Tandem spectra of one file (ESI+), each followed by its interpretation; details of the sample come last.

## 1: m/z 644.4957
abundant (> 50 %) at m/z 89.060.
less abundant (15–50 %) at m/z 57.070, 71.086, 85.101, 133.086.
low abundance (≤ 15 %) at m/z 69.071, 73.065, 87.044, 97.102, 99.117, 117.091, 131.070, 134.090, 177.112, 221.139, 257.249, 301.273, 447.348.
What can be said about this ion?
Fragments: 133.086 C6H13O3+, 89.060 C4H9O2+, 71.086 C5H11+, 57.070 C4H9+. Tentatively CCCCCCCCCCCCOCCOCCOCCOCCOCCOCCOCCOCCOCCOCCO or a related isomer (C32H66O11, [M+NH4]+). Class: Organooxygen compounds. Retention 795 s.
Candidates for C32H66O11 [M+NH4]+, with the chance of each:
  CCCCCCCCCCCCOCCOCCOCCOCCOCCOCCOCCOCCOCCOCCO, p=54%
  not listed, p=46%

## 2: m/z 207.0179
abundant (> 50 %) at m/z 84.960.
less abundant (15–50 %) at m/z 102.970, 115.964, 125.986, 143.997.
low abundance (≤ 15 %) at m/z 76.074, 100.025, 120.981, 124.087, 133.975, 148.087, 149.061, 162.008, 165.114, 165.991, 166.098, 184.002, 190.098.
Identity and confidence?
Reads as inorganic or metal-containing ion. Retention 801 s.

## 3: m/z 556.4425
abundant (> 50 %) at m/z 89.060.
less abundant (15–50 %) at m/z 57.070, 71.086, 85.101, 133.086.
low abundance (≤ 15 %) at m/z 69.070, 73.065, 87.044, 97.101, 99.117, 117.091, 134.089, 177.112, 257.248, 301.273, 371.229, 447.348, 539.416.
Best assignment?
Fragment formulas: 177.112 C8H17O4+, 133.086 C6H13O3+, 89.060 C4H9O2+, 85.101 C6H13+, 71.086 C5H11+, 57.070 C4H9+. Likely Octaethylene glycol monododecyl ether, CCCCCCCCCCCCOCCOCCOCCOCCOCCOCCOCCOCCO or a close isomer (C28H58O9, [M+NH4]+). Class: Organooxygen compounds. Retention 802 s.
Candidates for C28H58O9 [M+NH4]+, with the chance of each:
  Octaethylene glycol monododecyl ether, CCCCCCCCCCCCOCCOCCOCCOCCOCCOCCOCCOCCO, p=74%
  not listed, p=26%

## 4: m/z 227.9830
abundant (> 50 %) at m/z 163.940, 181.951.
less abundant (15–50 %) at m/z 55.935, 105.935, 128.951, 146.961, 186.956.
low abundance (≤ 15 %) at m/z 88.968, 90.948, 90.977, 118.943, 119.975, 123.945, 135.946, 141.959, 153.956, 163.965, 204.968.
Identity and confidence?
Reads as inorganic or metal-containing ion. Retention 797 s.

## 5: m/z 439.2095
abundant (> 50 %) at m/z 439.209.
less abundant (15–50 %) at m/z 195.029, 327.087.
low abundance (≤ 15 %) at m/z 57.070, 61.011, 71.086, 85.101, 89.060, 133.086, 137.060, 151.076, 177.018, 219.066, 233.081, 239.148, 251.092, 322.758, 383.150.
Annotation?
Fragment formulas: 233.081 C13H13O4+, 195.029 C9H7O5+, 71.086 C5H11+. Ion formula probably C24H32NaO6+. Retention 794 s.

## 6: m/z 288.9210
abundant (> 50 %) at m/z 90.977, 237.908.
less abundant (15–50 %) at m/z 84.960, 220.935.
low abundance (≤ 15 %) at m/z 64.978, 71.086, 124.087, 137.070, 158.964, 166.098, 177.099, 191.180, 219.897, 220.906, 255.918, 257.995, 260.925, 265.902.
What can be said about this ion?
Reads as inorganic or metal-containing ion. Retention 796 s.

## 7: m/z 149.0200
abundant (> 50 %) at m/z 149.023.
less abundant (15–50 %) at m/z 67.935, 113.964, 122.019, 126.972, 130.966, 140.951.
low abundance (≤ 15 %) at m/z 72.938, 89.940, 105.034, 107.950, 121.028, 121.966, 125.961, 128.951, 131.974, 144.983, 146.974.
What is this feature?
Reads as inorganic or metal-containing ion. Retention 797 s.

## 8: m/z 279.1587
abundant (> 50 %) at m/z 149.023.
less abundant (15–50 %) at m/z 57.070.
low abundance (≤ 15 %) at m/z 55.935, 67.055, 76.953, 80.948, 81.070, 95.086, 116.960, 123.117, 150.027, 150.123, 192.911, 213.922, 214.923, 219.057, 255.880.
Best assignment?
Candidate ion formulas, none certain: C16H23O4+ (score 0.56, explains 53%). If right, neutral C16H22O4, [M+H]+. Under C16H23O4+: fragment formulas: 149.023 C8H5O3+, 57.070 C4H9+. Retention 796 s.

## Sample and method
Acquired on: Q-Exactive plus
Run details: run type: standard; method: MS1 resolution 17K, TOP4; dose: concentration level 1; material: NIH standard mixture
Data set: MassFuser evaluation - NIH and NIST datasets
